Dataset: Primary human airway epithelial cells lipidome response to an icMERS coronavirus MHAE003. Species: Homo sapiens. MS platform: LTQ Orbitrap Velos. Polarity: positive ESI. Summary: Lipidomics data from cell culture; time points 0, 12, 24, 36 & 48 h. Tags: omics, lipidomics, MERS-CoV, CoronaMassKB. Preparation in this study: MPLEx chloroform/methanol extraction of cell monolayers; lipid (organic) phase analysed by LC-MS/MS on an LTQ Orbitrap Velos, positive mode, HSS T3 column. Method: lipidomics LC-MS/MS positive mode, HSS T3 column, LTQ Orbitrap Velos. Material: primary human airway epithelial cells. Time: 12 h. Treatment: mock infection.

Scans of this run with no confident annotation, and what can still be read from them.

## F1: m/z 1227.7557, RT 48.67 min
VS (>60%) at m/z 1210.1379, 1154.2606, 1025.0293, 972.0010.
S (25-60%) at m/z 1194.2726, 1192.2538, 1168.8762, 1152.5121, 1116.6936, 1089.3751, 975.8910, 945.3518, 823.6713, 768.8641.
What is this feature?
Tentative composition C60H111N2O23+. Another ion of the same compound would help confirm this. Some main peaks are unassigned, so the spectrum may be mixed.

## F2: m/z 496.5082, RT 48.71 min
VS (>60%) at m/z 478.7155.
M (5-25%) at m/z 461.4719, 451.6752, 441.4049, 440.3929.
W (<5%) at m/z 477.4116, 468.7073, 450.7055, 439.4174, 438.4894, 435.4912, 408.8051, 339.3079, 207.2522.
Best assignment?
Neutral losses: H2O + NH3 to 461.4719. Tentative composition C32H66NO2+. A better scan would help confirm this.

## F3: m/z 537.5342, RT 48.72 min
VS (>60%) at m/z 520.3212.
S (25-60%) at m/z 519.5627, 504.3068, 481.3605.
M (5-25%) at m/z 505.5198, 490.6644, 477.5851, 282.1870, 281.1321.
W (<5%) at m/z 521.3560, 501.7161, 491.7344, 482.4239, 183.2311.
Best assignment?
Tentative composition C34H69N2O2+. A better scan would help confirm this. Some main peaks are unassigned, so the spectrum may be mixed.

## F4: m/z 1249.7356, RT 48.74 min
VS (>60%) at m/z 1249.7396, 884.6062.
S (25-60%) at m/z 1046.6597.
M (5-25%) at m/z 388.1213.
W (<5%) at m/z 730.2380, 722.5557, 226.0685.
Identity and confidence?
Neutral losses: C8H13NO5 to 1046.6597. [M+Na]+ of C60H110N2O23; a weak lead is CCCCCCCCCCCCCC=CC(O)C(COC1OC(CO)C(OC2OC(CO)C(OC3OC(CO)C(O)C(O)C3NC(C)=O)C(OC3OC(CO)C(O)C(O)C3O)C2O)C(O)C1O)NC(=O)CCCCCCCCCCCCCCC or something close to it. Class: Sphingolipids.

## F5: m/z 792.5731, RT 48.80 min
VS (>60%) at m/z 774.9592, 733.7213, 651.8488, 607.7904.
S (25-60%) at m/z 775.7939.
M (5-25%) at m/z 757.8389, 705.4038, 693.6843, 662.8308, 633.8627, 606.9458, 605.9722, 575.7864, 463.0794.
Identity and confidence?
Tentative composition C42H83NO10P+. Some main peaks are unassigned, so the spectrum may be mixed.

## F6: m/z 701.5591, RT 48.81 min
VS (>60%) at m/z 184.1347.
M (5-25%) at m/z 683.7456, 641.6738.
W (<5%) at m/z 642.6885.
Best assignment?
Tentative composition C39H78N2O6P+. A better scan would help confirm this.

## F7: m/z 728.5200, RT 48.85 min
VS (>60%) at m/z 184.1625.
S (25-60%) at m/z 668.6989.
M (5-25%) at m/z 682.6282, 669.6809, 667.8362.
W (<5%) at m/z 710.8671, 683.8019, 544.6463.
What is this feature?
Tentative composition C40H75NO8P+. A better scan would help confirm this. Some main peaks are unassigned, so the spectrum may be mixed.

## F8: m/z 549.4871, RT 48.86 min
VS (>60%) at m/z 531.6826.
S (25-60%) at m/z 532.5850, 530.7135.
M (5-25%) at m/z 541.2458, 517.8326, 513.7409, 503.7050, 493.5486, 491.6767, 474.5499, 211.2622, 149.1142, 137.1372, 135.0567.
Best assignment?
Composition C35H65O4+; not identified further. A better scan would help confirm this.
